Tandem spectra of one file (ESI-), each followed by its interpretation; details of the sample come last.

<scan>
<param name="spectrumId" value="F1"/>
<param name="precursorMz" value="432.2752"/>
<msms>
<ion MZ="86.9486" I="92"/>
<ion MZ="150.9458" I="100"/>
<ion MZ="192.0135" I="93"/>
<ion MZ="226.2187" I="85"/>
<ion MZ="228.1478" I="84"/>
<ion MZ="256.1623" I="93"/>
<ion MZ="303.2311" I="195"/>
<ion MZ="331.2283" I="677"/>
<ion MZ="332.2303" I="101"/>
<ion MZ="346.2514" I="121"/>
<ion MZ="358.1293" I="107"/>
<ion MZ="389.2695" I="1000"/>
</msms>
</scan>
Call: Best ion formula, uncertain: C25H38NO5-. Confidence 0.78. Energy setting: 27.5.
Peak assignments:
389.2695 = C24H37O4-
346.2514 = C22H34O3-•
331.2283 = C21H31O3-
226.2187 = C14H28NO-

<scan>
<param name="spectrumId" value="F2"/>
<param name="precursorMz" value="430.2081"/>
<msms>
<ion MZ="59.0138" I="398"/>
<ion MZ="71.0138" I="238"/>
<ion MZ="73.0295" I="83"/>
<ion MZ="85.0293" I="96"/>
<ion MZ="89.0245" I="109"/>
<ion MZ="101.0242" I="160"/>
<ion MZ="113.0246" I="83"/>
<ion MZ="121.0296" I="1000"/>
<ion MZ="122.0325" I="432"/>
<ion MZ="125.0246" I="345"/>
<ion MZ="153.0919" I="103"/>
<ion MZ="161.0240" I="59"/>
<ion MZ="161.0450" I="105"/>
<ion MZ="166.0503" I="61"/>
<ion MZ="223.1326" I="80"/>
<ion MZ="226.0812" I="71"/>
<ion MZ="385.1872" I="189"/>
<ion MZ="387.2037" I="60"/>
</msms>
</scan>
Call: Best ion formula, uncertain: C20H32NO9-. Confidence 0.58. Energy setting: 27.5.
Peak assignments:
387.2037 = C19H31O8-
385.1872 = C19H29O8-
166.0503 = C8H8NO3-
161.0450 = C6H9O5-
161.0240 = C9H5O3-
153.0919 = C9H13O2-
125.0246 = C6H5O3-
121.0296 = C7H5O2-
113.0246 = C5H5O3-
101.0242 = C4H5O3-
89.0245 = C3H5O3-
85.0293 = C4H5O2-
73.0295 = C3H5O2-
71.0138 = C3H3O2-
59.0138 = C2H3O2-

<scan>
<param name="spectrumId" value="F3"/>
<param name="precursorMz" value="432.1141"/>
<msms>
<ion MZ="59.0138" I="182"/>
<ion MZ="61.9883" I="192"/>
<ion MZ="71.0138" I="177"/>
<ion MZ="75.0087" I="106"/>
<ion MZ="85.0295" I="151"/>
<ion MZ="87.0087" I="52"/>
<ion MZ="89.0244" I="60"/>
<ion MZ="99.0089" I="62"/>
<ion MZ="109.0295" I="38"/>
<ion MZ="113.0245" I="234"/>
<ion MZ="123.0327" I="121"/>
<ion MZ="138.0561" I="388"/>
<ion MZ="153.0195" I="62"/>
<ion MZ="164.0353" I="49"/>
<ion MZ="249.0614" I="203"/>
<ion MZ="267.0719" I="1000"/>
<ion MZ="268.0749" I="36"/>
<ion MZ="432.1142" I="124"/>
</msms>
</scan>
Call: Best ion formula, uncertain: C17H22NO12-. Confidence 0.51. Energy setting: 27.5.
Peak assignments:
432.1142 = precursor
267.0719 = C9H15O9-
249.0614 = C9H13O8-
164.0353 = C8H6NO3-
153.0195 = C7H5O4-
138.0561 = C7H8NO2-
123.0327 = C6H5NO2-•
113.0245 = C5H5O3-
99.0089 = C4H3O3-
89.0244 = C3H5O3-
87.0087 = C3H3O3-
85.0295 = C4H5O2-
75.0087 = C2H3O3-
71.0138 = C3H3O2-
59.0138 = C2H3O2-

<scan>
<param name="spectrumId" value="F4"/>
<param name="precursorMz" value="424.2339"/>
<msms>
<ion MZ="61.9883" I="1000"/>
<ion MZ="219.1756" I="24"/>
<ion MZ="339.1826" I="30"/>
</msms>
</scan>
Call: Best ion formula, uncertain: C22H34NO7-. Confidence 0.90. Energy setting: 27.5.

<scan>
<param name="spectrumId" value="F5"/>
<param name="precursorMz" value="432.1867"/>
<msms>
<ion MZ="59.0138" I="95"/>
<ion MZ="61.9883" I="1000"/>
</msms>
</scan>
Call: Best ion formula, uncertain: C19H30NO10-. Confidence 0.78. Energy setting: 27.5.
Peak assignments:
59.0138 = C2H3O2-

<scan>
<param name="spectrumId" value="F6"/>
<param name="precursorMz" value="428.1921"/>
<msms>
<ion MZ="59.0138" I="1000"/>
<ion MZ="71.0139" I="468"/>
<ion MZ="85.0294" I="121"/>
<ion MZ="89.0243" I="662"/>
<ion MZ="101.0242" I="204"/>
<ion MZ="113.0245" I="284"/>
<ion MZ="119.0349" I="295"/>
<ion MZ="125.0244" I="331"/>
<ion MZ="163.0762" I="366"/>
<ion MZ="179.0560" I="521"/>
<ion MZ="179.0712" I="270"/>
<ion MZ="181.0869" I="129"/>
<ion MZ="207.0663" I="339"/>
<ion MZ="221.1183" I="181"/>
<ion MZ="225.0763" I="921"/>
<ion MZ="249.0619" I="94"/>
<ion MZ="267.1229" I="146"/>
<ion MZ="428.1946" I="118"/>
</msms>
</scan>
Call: Best ion formula, uncertain: C20H30NO9-. Confidence 0.66. Energy setting: 27.5.
Peak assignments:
428.1946 = precursor
249.0619 = C9H13O8-
225.0763 = C11H13O5-
221.1183 = C13H17O3-
207.0663 = C11H11O4-
181.0869 = C10H13O3-
179.0712 = C10H11O3-
179.0560 = C6H11O6-
163.0762 = C10H11O2-
125.0244 = C6H5O3-
119.0349 = C4H7O4-
113.0245 = C5H5O3-
101.0242 = C4H5O3-
89.0243 = C3H5O3-
85.0294 = C4H5O2-
71.0139 = C3H3O2-
59.0138 = C2H3O2-
Structure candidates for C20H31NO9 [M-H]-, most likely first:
CCC(O)C(O)C(COC1OC(CO)C(O)C(O)C1O)NC(=O)Cc1ccccc1, p=14%
other, p=86%

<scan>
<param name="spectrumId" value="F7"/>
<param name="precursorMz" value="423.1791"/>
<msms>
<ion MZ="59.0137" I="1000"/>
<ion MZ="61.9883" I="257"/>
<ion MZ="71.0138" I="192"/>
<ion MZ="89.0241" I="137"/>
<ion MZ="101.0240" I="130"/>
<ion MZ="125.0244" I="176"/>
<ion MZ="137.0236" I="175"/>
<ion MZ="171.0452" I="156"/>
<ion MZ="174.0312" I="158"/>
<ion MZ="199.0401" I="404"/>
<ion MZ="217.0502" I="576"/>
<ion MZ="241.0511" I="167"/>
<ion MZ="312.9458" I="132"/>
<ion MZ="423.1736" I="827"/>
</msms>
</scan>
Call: By mass alone: 125.0244 C6H5O3-, 101.0240 C4H5O3-, 89.0241 C3H5O3-, 71.0138 C3H3O2-, 59.0137 C2H3O2-. No confident formula. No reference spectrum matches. Energy setting: 27.5.

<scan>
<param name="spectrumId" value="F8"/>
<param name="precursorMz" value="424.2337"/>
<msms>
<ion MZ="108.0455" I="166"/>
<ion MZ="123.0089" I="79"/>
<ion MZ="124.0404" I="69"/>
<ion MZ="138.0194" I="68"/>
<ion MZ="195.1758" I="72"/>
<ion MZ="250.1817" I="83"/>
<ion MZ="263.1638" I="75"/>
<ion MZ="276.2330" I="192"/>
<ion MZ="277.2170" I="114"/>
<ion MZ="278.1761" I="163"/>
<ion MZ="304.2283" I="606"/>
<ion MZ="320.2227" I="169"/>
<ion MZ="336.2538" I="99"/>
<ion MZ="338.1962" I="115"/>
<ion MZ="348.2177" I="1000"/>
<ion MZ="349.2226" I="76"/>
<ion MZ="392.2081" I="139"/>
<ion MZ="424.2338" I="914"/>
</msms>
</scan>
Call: Best ion formula, uncertain: C22H34NO7-. Confidence 0.83. Energy setting: 27.5.
Peak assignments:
424.2338 = precursor
392.2081 = C21H30NO6-
348.2177 = C20H30NO4-
336.2538 = C20H34NO3-
320.2227 = C19H30NO3-
304.2283 = C19H30NO2-
278.1761 = C16H24NO3-
277.2170 = C18H29O2-
276.2330 = C18H30NO-
250.1817 = C15H24NO2-
195.1758 = C13H23O-
138.0194 = C6H4NO3-
124.0404 = C6H6NO2-
108.0455 = C6H6NO-

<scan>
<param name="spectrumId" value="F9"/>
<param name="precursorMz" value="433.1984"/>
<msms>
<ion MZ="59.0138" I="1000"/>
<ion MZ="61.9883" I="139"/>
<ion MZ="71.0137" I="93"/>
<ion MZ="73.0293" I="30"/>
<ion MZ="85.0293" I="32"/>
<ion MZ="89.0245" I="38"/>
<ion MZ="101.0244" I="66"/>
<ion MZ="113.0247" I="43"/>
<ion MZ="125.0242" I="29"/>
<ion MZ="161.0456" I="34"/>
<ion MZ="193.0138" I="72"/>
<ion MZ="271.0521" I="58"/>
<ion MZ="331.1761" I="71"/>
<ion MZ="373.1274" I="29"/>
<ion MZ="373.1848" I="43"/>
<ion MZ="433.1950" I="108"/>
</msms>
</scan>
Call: Best ion formula, uncertain: C22H29N2O7-. Confidence 0.64. Energy setting: 27.5.
Peak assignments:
433.1950 = precursor
193.0138 = C9H5O5-
113.0247 = C5H5O3-
101.0244 = C4H5O3-
71.0137 = C3H3O2-
59.0138 = C2H3O2-

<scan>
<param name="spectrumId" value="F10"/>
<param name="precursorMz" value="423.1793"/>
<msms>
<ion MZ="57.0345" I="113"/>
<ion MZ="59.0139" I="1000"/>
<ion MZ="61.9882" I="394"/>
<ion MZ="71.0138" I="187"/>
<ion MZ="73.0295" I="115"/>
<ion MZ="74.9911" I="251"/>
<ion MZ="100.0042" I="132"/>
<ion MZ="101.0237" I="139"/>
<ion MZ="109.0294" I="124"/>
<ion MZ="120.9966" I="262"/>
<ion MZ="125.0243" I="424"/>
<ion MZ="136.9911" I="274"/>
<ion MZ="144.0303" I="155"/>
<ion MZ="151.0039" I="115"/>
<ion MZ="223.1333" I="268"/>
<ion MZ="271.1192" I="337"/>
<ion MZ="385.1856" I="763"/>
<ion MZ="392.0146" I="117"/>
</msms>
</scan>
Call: By mass alone: 144.0303 C5H6NO4-, 125.0243 C6H5O3-, 109.0294 C6H5O2-, 100.0042 C3H2NO3-, 73.0295 C3H5O2-, 71.0138 C3H3O2-, 59.0139 C2H3O2-, 57.0345 C3H5O-. No confident formula. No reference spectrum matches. Energy setting: 27.5.

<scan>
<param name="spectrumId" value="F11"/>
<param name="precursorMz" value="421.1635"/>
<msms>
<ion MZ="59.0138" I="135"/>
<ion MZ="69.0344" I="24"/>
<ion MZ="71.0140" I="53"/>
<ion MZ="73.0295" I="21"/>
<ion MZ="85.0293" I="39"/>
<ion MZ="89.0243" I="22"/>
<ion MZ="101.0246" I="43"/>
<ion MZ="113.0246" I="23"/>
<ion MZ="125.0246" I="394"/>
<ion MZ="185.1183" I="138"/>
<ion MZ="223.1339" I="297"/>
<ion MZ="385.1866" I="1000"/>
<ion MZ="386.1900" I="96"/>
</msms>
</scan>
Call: C19H30ClO8-; most likely C19H30O8 as [M+Cl]-. No structure assigned. Confidence 0.86. Energy setting: 27.5.
Peak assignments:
385.1866 = C19H29O8-
223.1339 = C13H19O3-
185.1183 = C10H17O3-
125.0246 = C6H5O3-
101.0246 = C4H5O3-
71.0140 = C3H3O2-
59.0138 = C2H3O2-

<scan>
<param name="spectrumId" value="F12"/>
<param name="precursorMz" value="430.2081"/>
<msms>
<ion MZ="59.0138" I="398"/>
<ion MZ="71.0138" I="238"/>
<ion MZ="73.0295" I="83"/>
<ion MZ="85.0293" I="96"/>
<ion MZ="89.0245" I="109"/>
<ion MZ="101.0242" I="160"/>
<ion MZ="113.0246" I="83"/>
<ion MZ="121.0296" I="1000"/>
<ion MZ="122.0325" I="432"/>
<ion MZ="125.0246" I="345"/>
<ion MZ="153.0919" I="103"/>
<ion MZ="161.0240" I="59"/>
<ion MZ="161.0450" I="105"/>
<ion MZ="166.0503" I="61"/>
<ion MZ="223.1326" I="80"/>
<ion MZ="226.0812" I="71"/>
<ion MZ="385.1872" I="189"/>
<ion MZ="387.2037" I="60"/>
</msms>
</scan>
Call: Best ion formula, uncertain: C20H32NO9-. Confidence 0.58. Energy setting: 27.5.
Peak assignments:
387.2037 = C19H31O8-
385.1872 = C19H29O8-
166.0503 = C8H8NO3-
161.0450 = C6H9O5-
161.0240 = C9H5O3-
153.0919 = C9H13O2-
125.0246 = C6H5O3-
121.0296 = C7H5O2-
113.0246 = C5H5O3-
101.0242 = C4H5O3-
89.0245 = C3H5O3-
85.0293 = C4H5O2-
73.0295 = C3H5O2-
71.0138 = C3H3O2-
59.0138 = C2H3O2-

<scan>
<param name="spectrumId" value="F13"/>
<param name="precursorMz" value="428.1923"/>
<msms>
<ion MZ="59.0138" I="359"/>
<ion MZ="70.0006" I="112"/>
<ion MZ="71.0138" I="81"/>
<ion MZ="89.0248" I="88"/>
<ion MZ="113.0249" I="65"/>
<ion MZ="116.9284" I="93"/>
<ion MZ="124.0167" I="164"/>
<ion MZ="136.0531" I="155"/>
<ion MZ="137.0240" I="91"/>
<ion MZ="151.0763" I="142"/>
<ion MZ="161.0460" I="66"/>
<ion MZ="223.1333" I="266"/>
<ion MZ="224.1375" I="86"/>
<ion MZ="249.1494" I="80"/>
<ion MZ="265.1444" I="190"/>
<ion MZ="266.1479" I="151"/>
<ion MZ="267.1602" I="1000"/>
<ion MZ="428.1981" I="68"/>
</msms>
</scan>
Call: Best ion formula, uncertain: C20H30NO9-. Confidence 0.56. Energy setting: 27.5.
Peak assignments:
267.1602 = C15H23O4-
265.1444 = C15H21O4-
249.1494 = C15H21O3-
223.1333 = C13H19O3-
161.0460 = C6H9O5-
151.0763 = C9H11O2-
137.0240 = C7H5O3-
136.0531 = C8H8O2-•
124.0167 = C6H4O3-•
113.0249 = C5H5O3-
89.0248 = C3H5O3-
71.0138 = C3H3O2-
59.0138 = C2H3O2-

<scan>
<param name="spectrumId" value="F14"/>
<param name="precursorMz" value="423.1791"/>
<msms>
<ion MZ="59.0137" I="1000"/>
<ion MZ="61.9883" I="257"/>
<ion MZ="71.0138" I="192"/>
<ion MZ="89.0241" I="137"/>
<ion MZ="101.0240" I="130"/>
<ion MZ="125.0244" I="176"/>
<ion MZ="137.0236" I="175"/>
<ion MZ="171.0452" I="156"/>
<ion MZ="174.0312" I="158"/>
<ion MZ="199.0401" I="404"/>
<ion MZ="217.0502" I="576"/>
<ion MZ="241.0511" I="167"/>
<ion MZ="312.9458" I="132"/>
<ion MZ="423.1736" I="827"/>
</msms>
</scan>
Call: By mass alone: 125.0244 C6H5O3-, 101.0240 C4H5O3-, 89.0241 C3H5O3-, 71.0138 C3H3O2-, 59.0137 C2H3O2-. No confident formula. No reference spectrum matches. Energy setting: 27.5.

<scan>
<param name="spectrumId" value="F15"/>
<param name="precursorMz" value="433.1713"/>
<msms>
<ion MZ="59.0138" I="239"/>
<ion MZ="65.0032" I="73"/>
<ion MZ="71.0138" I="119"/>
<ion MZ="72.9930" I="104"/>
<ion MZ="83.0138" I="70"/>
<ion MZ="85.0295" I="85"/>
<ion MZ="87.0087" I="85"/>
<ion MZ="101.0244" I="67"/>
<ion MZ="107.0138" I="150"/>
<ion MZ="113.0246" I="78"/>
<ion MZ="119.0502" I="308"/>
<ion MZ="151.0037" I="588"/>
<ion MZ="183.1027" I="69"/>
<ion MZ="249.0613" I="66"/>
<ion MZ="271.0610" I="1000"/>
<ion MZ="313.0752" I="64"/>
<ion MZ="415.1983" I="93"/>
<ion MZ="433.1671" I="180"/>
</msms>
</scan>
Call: By mass alone: 113.0246 C5H5O3-, 101.0244 C4H5O3-, 87.0087 C3H3O3-, 85.0295 C4H5O2-, 83.0138 C4H3O2-, 72.9930 C2HO3-, 71.0138 C3H3O2-, 59.0138 C2H3O2-. No confident formula. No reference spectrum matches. Energy setting: 27.5.

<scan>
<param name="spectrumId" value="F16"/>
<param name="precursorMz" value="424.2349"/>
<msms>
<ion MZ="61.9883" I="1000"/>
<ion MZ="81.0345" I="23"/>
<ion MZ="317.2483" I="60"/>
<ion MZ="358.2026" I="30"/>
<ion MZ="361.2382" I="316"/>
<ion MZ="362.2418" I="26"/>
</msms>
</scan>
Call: Formula candidates: C22H34NO7- (94% of fragment height). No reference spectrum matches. Energy setting: 27.5.

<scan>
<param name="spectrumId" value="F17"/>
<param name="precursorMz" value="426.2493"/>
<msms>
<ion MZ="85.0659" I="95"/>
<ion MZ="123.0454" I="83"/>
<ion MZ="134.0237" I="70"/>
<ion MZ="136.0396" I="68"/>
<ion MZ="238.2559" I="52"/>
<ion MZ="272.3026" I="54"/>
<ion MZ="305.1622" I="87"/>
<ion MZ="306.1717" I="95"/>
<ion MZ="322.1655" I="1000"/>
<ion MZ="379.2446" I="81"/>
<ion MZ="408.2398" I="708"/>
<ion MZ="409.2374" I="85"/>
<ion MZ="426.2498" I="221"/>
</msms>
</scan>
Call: Best ion formula, uncertain: C22H36NO7-. Confidence 0.66. Energy setting: 27.5.
Peak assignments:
426.2498 = precursor
408.2398 = C22H34NO6-
322.1655 = C17H24NO5-
306.1717 = C17H24NO4-
136.0396 = C7H6NO2-
123.0454 = C7H7O2-
85.0659 = C5H9O-

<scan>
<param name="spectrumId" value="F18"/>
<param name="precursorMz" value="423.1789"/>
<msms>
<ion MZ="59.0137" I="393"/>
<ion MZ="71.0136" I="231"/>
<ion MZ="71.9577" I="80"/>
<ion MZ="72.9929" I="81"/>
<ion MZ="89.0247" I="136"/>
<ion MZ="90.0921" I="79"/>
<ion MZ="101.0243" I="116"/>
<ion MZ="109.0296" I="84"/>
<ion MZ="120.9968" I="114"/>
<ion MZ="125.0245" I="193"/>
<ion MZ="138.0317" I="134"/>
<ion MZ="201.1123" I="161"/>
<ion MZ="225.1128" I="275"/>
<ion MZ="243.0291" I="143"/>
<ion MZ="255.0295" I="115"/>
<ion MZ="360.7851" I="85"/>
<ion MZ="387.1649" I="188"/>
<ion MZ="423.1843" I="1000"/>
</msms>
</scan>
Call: By mass alone: 125.0245 C6H5O3-, 109.0296 C6H5O2-, 101.0243 C4H5O3-, 90.0921 C4H12NO-, 89.0247 C3H5O3-, 72.9929 C2HO3-, 71.0136 C3H3O2-, 59.0137 C2H3O2-. No confident formula. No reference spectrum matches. Energy setting: 27.5.

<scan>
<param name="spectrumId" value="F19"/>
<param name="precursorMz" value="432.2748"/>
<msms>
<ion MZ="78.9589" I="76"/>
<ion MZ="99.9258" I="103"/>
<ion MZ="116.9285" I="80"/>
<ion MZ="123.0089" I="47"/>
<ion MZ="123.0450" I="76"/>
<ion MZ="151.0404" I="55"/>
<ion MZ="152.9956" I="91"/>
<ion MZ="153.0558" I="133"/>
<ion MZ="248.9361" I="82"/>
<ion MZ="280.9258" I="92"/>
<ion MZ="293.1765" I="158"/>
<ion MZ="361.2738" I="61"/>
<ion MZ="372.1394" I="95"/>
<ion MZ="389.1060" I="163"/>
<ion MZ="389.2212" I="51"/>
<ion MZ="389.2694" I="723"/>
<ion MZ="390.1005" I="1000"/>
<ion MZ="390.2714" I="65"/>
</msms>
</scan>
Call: Mass differences fit HNCO to 389.2694. By mass alone: 153.0558 C8H9O3-, 123.0450 C7H7O2-. No confident formula. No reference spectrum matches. Energy setting: 27.5.

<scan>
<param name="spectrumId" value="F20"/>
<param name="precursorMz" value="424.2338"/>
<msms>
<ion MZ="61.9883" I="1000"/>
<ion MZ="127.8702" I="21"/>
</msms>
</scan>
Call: Best ion formula, uncertain: C22H34NO7-. Confidence 0.65. Energy setting: 27.5.

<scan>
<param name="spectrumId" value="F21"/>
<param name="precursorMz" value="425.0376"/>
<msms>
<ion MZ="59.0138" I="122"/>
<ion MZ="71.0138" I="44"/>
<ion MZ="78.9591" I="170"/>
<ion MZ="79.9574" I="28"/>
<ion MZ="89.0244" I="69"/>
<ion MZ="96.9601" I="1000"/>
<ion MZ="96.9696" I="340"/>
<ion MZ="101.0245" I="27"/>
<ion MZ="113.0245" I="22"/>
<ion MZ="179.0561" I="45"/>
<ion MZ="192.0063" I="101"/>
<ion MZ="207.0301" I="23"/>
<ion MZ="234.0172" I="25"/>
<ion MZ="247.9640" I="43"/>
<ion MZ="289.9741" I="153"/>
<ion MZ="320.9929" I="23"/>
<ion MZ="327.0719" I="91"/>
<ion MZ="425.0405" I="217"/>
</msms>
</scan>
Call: Likely inorganic or metal-containing ion. Confidence 0.80. Energy setting: 27.5.

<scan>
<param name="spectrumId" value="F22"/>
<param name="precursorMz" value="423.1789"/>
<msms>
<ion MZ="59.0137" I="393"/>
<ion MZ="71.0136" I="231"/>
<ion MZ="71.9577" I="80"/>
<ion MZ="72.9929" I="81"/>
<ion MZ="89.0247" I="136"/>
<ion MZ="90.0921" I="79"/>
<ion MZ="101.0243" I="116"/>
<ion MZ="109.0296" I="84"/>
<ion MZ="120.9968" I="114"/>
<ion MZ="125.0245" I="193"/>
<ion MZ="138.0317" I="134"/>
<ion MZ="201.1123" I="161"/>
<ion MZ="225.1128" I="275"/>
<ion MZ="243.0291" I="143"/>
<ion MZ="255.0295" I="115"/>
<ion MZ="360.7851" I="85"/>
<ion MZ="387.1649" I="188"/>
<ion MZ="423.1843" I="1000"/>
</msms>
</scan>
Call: By mass alone: 125.0245 C6H5O3-, 109.0296 C6H5O2-, 101.0243 C4H5O3-, 90.0921 C4H12NO-, 89.0247 C3H5O3-, 72.9929 C2HO3-, 71.0136 C3H3O2-, 59.0137 C2H3O2-. No confident formula. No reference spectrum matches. Energy setting: 27.5.

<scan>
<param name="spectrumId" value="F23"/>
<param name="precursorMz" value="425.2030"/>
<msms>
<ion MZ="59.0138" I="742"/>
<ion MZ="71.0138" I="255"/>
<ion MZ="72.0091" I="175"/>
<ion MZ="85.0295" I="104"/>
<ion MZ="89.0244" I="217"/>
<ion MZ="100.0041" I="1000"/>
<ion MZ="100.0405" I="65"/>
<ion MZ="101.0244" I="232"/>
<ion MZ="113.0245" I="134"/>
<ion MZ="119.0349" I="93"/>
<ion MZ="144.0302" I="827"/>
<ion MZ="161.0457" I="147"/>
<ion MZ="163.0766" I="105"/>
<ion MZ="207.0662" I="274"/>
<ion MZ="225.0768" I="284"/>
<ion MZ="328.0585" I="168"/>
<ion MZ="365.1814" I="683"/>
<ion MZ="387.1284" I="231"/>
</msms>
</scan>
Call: C18H33O11-; most likely C16H30O9 as [M+CH3COO]-. No structure assigned. Confidence 0.85. Energy setting: 27.5.
Peak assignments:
365.1814 = C16H29O9-
225.0768 = C11H13O5-
207.0662 = C11H11O4-
163.0766 = C10H11O2-
161.0457 = C6H9O5-
119.0349 = C4H7O4-
113.0245 = C5H5O3-
101.0244 = C4H5O3-
89.0244 = C3H5O3-
85.0295 = C4H5O2-
71.0138 = C3H3O2-
59.0138 = C2H3O2-

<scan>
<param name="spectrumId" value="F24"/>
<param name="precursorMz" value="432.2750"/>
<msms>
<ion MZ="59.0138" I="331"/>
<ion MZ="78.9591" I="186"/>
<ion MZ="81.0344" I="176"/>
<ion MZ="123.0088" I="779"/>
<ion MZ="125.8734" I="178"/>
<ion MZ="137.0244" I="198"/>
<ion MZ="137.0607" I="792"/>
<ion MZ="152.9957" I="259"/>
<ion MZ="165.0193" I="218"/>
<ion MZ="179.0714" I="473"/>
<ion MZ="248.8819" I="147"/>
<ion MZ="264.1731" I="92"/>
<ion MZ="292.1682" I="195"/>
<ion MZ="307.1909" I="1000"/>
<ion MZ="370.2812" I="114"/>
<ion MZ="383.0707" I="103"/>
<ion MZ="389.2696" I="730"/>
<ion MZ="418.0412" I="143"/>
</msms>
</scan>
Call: Best ion formula, uncertain: C25H38NO5-. Confidence 0.81. Energy setting: 27.5.
Peak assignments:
389.2696 = C24H37O4-
307.1909 = C18H27O4-
292.1682 = C17H24O4-•
179.0714 = C10H11O3-
165.0193 = C8H5O4-
137.0607 = C8H9O2-
137.0244 = C7H5O3-
81.0344 = C5H5O-
59.0138 = C2H3O2-

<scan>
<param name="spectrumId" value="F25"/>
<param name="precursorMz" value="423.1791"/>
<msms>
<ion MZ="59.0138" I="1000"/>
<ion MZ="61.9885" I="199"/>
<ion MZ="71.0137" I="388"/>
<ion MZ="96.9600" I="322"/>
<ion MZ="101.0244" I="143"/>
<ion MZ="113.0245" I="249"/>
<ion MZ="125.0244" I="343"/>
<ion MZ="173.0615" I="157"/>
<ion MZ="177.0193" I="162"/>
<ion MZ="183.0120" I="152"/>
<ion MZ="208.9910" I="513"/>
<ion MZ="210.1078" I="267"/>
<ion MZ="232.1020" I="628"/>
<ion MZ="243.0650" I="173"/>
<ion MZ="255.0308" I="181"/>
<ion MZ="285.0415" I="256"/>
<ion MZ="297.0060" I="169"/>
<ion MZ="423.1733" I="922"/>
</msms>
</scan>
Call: By mass alone: 125.0244 C6H5O3-, 113.0245 C5H5O3-, 101.0244 C4H5O3-, 71.0137 C3H3O2-, 59.0138 C2H3O2-. No confident formula. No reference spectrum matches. Energy setting: 27.5.

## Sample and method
Study organism: Ardisia japonica
MS platform: Q Exactive
Project: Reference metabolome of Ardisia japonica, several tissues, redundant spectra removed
